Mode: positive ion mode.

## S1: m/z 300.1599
69.0703 ... 23 C5H9+
84.0810 ... 16 C5H10N+
86.0966 ... 37 C5H12N+
112.0759 ... 100 C6H10NO+
113.0792 ... 6
123.0443 ... 19 C7H7O2+
131.0496 ... 9 C9H7O+
138.0918 ... 5 C8H12NO+
141.0703 ... 17 C11H9+
149.0600 ... 13 C9H9O2+
164.1073 ... 9 C10H14NO+
169.0651 ... 60 C12H9O+
170.0684 ... 9
173.0601 ... 12 C11H9O2+
179.1309 ... 6
187.0758 ... 24 C12H11O2+
197.0604 ... 23 C13H9O2+
215.0707 ... 94 C13H11O3+ (loss of C5H11N)
216.0739 ... 13
300.1597 ... 44 C18H22NO3+ (precursor)
What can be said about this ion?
[M+H]+ of C18H21NO3; best candidate, uncertain: O=C(C=CC=CC=Cc1ccc(O)c(O)c1)N1CCCCC1. Retention time: 4.0 min.
Chance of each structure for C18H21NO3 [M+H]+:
- 56% O=C(C=CC=CC=Cc1ccc(O)c(O)c1)N1CCCCC1
- 44% none of these

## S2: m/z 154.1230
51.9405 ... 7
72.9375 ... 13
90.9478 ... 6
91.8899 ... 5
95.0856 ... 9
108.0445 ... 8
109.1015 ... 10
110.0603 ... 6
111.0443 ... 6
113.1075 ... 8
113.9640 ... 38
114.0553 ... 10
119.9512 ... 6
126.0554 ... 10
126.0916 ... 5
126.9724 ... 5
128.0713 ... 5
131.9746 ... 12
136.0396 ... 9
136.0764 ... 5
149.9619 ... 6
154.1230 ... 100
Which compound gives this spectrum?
Best ion formula, uncertain: C9H16NO+. This scan alone may not settle the call. Retention time: 4.0 min.

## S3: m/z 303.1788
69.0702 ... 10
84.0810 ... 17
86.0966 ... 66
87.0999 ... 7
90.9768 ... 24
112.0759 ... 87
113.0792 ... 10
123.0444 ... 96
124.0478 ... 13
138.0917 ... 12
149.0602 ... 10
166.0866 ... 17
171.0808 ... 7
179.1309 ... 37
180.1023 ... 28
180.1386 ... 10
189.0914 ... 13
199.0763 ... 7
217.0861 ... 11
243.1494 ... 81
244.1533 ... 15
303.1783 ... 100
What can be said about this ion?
Best ion formula, uncertain: C18H24NO3+. What was isolated is the M+1 isotope of that ion. Retention time: 4.0 min.

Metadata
Organism or sample type: Homo sapiens
Instrument: Q Exactive
Preparation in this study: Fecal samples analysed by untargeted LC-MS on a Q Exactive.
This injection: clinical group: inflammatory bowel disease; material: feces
Title: IBD Stool Samples Metabolomics
